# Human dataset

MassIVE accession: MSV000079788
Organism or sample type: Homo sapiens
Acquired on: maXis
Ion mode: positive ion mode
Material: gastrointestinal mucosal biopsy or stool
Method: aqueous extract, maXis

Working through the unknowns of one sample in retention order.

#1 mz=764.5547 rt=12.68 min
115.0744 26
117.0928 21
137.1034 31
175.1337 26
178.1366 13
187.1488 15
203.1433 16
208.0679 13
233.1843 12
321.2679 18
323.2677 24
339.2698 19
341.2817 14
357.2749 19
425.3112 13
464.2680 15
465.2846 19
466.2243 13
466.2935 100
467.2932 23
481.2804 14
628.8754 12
No formula scored well. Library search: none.

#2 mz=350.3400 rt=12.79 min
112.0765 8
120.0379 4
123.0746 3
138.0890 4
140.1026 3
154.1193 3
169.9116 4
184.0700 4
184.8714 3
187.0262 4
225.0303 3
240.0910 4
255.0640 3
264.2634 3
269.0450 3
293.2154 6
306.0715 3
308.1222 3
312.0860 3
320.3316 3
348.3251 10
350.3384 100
Precursor loses CH2O to 320.3316. Low-mass fragments fit 112.0765 C6H10NO+. No formula scored well. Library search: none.

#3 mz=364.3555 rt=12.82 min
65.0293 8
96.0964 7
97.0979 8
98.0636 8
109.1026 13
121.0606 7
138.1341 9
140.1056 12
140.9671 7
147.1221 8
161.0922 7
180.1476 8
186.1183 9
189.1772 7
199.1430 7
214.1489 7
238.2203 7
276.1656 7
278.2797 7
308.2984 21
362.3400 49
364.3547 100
No formula scored well. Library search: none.

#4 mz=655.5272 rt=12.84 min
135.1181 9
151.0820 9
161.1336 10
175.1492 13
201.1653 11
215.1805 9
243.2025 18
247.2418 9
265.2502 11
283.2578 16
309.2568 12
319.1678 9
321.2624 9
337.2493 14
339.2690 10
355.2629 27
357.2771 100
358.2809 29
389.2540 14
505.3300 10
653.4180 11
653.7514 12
The ion is C42H71O5+. A better scan would help confirm this.

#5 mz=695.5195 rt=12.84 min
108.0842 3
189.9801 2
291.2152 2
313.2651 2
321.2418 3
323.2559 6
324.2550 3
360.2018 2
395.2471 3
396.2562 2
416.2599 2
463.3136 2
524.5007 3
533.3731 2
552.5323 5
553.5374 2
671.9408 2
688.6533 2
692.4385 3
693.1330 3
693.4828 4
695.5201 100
The ion is C42H72NaO6+. This ion alone may not settle the call.

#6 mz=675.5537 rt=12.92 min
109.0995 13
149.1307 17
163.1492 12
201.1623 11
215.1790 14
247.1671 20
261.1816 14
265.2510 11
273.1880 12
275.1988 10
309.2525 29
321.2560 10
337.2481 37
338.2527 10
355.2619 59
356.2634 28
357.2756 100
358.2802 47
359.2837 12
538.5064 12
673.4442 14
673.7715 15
Best ion formula, uncertain: C42H75O6+. A better scan would help confirm this.

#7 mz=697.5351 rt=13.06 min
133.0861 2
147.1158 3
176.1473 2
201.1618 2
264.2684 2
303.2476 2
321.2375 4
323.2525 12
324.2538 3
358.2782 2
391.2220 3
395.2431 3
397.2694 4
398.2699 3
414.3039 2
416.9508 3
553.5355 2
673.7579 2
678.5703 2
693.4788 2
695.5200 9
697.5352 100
Best ion formula, uncertain: C42H74NaO6+. This ion alone may not settle the call.

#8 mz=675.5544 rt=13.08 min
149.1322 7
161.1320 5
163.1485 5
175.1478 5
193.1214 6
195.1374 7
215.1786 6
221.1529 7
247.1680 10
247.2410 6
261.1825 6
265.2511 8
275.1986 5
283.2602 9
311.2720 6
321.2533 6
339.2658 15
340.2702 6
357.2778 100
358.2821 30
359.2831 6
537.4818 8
C42H75O6+; most likely C42H74O6 as [M+H]+. No structure assigned. Likely class: Steroids and steroid derivatives. (p = 0.87).
Structure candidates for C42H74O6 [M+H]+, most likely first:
- CCCCCCC(O)CCCCCCCCCCC(=O)OC1CCC2(C)C(CCC3C2CC(O)C2(C)C(C(C)CCC(=O)O)CCC32)C1 (in silico), p=0.08
- CCCCCCC(O)CCCCCCCCCCC(=O)OC1CCC2(C)C(C1)CC(O)C1C2CCC2(C)C(C(C)CCC(=O)O)CCC12 (in silico), p=0.06
- something else, p=0.86
Peaks:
- 357.2778 C24H37O2+
- 339.2658 C24H35O+
- 311.2720 C23H35+
- 275.1986 C18H27O2+
- 265.2511 C18H33O+
- 247.2410 C18H31+
- 247.1680 C16H23O2+
- 221.1529 C14H21O2+
- 215.1786 C16H23+
- 195.1374 C12H19O2+
- 193.1214 C12H17O2+
- 175.1478 C13H19+
- 163.1485 C12H19+
- 161.1320 C12H17+
- 149.1322 C11H17+
